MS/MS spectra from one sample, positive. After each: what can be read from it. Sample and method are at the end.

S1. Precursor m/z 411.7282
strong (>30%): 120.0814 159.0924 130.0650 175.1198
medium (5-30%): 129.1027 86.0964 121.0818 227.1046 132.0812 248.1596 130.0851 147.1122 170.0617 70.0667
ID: By mass alone: 159.0924 C10H11N2+, 132.0812 C9H10N+, 130.0650 C9H8N+, 86.0964 C5H12N+. Possible markers: 159.0924 (tryptophan immonium), 130.0650 (indole methylene), 86.0964 (leucine or isoleucine immonium). RT = 3.4 min

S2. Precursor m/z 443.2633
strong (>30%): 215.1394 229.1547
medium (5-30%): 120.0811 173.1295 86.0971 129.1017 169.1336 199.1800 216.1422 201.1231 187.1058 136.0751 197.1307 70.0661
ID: By mass alone: 86.0971 C5H12N+. Possible markers: 86.0971 (leucine or isoleucine immonium). RT = 3.4 min

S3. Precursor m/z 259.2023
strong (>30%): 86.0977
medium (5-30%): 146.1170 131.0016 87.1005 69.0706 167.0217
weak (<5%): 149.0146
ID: Ion formula C13H27N2O3+; adduct and structure open. A better scan would help confirm this. RT = 3.4 min

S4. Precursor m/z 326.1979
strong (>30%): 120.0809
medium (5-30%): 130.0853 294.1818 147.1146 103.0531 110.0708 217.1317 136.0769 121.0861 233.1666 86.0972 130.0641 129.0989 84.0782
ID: By mass alone: 86.0972 C5H12N+. Candidate ion formulas, none certain: C17H28NO5+ (37% of fragment height). RT = 3.4 min

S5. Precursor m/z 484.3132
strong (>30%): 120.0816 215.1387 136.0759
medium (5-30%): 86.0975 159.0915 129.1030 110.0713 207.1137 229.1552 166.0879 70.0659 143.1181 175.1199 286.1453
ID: Likely formula C23H41N5O6 ([M+H]+, ion C23H42N5O6+). A better scan would help confirm this. (p = 0.81). RT = 3.4 min.
Peak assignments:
- 229.1552 = C11H21N2O3+
- 215.1387 = C10H19N2O3+
- 207.1137 = C11H15N2O2+
- 175.1199 = C6H15N4O2+
- 159.0915 = C10H11N2+
- 143.1181 = C7H15N2O+
- 110.0713 = C5H8N3+
- 86.0975 = C5H12N+
- 70.0659 = C4H8N+

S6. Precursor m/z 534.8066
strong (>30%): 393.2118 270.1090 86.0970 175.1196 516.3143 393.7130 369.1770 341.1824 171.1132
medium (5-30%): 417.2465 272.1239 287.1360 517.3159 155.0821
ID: By mass alone: 171.1132 C8H15N2O2+, 155.0821 C7H11N2O2+, 86.0970 C5H12N+. Possible markers: 86.0970 (leucine or isoleucine immonium). RT = 3.4 min

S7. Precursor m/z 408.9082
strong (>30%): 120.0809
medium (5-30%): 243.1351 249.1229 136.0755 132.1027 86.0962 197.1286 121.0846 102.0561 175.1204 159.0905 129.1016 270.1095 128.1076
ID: By mass alone: 132.1027 C6H14NO2+, 128.1076 C7H14NO+, 86.0962 C5H12N+. RT = 3.5 min

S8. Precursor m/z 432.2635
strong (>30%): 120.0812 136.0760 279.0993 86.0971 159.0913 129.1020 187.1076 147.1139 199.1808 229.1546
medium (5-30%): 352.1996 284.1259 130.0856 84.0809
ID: By mass alone: 159.0913 C10H11N2+, 86.0971 C5H12N+, 84.0809 C5H10N+. Possible markers: 159.0913 (tryptophan immonium), 86.0971 (leucine or isoleucine immonium), 84.0809 (lysine or pipecolate immonium). RT = 3.5 min

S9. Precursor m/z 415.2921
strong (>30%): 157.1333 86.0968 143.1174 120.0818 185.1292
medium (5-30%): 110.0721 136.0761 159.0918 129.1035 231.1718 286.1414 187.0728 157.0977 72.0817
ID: Best ion formula, uncertain: C20H39N4O5+. (p = 0.68). RT = 3.5 min.
Peak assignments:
- 286.1414 = C12H20N3O5+
- 185.1292 = C9H17N2O2+
- 159.0918 = C10H11N2+
- 157.1333 = C8H17N2O+
- 157.0977 = C7H13N2O2+
- 143.1174 = C7H15N2O+
- 110.0721 = C5H8N3+
- 86.0968 = C5H12N+
- 72.0817 = C4H10N+

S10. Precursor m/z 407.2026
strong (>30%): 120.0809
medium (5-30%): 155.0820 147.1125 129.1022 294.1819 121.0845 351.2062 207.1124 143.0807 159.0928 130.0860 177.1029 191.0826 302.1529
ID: By mass alone: 155.0820 C7H11N2O2+, 147.1125 C6H15N2O2+. RT = 3.5 min

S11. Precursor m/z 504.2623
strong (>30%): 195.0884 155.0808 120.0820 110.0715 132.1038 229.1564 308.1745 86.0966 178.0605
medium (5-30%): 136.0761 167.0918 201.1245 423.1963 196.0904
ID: By mass alone: 110.0715 C5H8N3+, 86.0966 C5H12N+. Possible markers: 110.0715 (histidine immonium), 86.0966 (leucine or isoleucine immonium). RT = 3.5 min

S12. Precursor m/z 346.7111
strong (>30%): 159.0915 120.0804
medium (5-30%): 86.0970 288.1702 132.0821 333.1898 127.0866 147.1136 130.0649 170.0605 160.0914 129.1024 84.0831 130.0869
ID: By mass alone: 130.0869 C6H12NO2+, 130.0649 C9H8N+, 127.0866 C6H11N2O+, 86.0970 C5H12N+. Possible markers: 86.0970 (leucine or isoleucine immonium). RT = 3.5 min

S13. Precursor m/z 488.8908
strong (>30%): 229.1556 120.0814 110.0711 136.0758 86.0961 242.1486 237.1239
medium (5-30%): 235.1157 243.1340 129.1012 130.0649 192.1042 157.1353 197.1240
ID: By mass alone: 130.0649 C9H8N+, 110.0711 C5H8N3+, 86.0961 C5H12N+. Possible markers: 130.0649 (indole methylene), 110.0711 (histidine immonium), 86.0961 (leucine or isoleucine immonium). RT = 3.5 min

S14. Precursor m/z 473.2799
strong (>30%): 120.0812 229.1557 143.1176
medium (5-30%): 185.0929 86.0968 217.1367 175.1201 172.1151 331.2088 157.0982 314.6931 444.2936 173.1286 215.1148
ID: Likely formula C22H40N4O5S ([M+H]+, ion C22H41N4O5S+). A better scan would help confirm this. (p = 0.81). RT = 3.6 min.
Peak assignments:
- 229.1557 = C11H21N2O3+
- 217.1367 = C10H21N2OS+
- 215.1148 = C8H15N4O3+
- 185.0929 = C8H13N2O3+
- 175.1201 = C6H15N4O2+
- 173.1286 = C8H17N2O2+
- 172.1151 = C9H18NS+
- 157.0982 = C7H13N2O2+
- 143.1176 = C7H15N2O+
- 86.0968 = C5H12N+

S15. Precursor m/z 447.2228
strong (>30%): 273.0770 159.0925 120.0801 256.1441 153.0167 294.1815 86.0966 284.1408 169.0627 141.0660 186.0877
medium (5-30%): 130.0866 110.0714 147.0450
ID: By mass alone: 159.0925 C10H11N2+, 141.0660 C6H9N2O2+, 130.0866 C6H12NO2+, 110.0714 C5H8N3+, 86.0966 C5H12N+. Possible markers: 159.0925 (tryptophan immonium), 110.0714 (histidine immonium), 86.0966 (leucine or isoleucine immonium). RT = 3.6 min

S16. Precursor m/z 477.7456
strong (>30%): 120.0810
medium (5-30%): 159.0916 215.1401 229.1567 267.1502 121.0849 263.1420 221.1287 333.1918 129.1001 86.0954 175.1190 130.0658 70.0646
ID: By mass alone: 159.0916 C10H11N2+, 130.0658 C9H8N+, 70.0646 C4H8N+. Possible markers: 159.0916 (tryptophan immonium). RT = 3.6 min

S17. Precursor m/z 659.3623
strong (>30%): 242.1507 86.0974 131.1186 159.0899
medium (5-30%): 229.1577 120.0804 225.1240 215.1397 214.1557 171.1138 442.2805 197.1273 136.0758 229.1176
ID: Best ion formula, uncertain: C29H51N6O11+. The call may need more than this one scan. (p = 0.56). RT = 3.6 min.
Peak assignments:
- 442.2805 = C23H40NO7+
- 242.1507 = C11H20N3O3+
- 229.1577 = C14H19N3+•
- 229.1176 = C8H15N5O3+•
- 225.1240 = C11H17N2O3+
- 215.1397 = C10H19N2O3+
- 214.1557 = C10H20N3O2+
- 197.1273 = C8H15N5O+•
- 171.1138 = C8H15N2O2+
- 131.1186 = C6H15N2O+
- 86.0974 = C5H12N+

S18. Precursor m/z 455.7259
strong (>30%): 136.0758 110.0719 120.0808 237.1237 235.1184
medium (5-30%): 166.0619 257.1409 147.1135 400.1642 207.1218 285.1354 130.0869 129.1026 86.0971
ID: By mass alone: 147.1135 C6H15N2O2+, 130.0869 C6H12NO2+, 86.0971 C5H12N+. RT = 3.6 min

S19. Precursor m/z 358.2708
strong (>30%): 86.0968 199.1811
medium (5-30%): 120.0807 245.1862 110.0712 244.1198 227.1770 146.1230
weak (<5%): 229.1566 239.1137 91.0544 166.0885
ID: Likely formula C18H35N3O4 ([M+H]+, ion C18H36N3O4+). (p = 0.94). RT = 3.6 min.
Peak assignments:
- 245.1862 = C12H25N2O3+
- 199.1811 = C11H23N2O+
- 110.0712 = C5H8N3+
- 91.0544 = C7H7+
- 86.0968 = C5H12N+
Chance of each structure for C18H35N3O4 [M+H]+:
- Leu-leu-leu, CC(C)CC(N)C(=O)NC(CC(C)C)C(=O)NC(CC(C)C)C(=O)O (0.15)
- Ile-Ile-Ile, CCC(C)C(N)C(=O)NC(C(=O)NC(C(=O)O)C(C)CC)C(C)CC (0.04)
- something else (0.81)

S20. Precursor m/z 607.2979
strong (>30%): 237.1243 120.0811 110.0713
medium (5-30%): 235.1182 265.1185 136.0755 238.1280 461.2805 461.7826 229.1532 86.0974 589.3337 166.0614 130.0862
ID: By mass alone: 110.0713 C5H8N3+. Possible markers: 110.0713 (histidine immonium). RT = 3.6 min

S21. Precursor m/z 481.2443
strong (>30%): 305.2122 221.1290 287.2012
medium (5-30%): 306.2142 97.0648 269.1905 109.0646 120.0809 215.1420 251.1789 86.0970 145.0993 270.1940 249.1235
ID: Losses from the precursor: C6H8O6 to 305.2122. By mass alone: 97.0648 C6H9O+, 86.0970 C5H12N+. RT = 3.6 min

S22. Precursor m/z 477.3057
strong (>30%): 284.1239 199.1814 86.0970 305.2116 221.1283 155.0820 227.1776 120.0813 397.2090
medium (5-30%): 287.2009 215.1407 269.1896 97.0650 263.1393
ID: By mass alone: 155.0820 C7H11N2O2+, 97.0650 C6H9O+, 86.0970 C5H12N+. Possible markers: 86.0970 (leucine or isoleucine immonium). RT = 3.6 min

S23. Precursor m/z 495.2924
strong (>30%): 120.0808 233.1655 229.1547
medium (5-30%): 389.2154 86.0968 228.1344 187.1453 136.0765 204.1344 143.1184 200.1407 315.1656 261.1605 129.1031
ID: By mass alone: 143.1184 C7H15N2O+, 86.0968 C5H12N+. Possible markers: 86.0968 (leucine or isoleucine immonium). RT = 3.6 min

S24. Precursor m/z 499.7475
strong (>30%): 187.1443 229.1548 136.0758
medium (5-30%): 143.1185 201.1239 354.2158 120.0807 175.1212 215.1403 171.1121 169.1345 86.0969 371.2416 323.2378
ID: By mass alone: 169.1345 C9H17N2O+, 143.1185 C7H15N2O+, 86.0969 C5H12N+. Possible markers: 86.0969 (leucine or isoleucine immonium). RT = 3.7 min

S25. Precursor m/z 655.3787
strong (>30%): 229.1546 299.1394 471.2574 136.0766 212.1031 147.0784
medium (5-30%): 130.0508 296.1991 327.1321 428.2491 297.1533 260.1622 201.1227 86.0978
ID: By mass alone: 130.0508 C5H8NO3+. RT = 3.7 min

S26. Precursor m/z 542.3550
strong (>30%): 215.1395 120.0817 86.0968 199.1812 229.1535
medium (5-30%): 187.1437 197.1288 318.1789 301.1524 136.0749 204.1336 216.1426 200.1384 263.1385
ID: Likely formula C26H47N5O7 ([M+H]+, ion C26H48N5O7+). (p = 0.80). RT = 3.7 min.
Peak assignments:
- 215.1395 = C10H19N2O3+
- 199.1812 = C11H23N2O+
- 197.1288 = C10H17N2O2+
- 187.1437 = C9H19N2O2+
- 86.0968 = C5H12N+

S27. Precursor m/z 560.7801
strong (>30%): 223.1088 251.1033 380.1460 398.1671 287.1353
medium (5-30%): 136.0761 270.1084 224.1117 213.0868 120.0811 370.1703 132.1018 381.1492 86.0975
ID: Unassigned. RT = 3.7 min

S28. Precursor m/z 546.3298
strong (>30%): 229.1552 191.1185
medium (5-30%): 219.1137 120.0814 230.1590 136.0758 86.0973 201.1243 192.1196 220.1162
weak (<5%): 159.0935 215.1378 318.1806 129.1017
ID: Likely formula C28H43N5O6 ([M+H]+, ion C28H44N5O6+). Likely class: Polypeptides. (p = 0.86). RT = 3.7 min.
Peak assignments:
- 229.1552 = C11H21N2O3+
- 219.1137 = C12H15N2O2+
- 201.1243 = C9H17N2O3+
- 191.1185 = C11H15N2O+
- 86.0973 = C5H12N+

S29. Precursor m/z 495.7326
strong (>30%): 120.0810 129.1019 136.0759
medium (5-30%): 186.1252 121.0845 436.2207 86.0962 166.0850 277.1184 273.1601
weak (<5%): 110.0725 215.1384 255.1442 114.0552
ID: By mass alone: 86.0962 C5H12N+. RT = 3.8 min

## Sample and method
Organism or sample type: Mus musculus
Acquired on: impact
Method: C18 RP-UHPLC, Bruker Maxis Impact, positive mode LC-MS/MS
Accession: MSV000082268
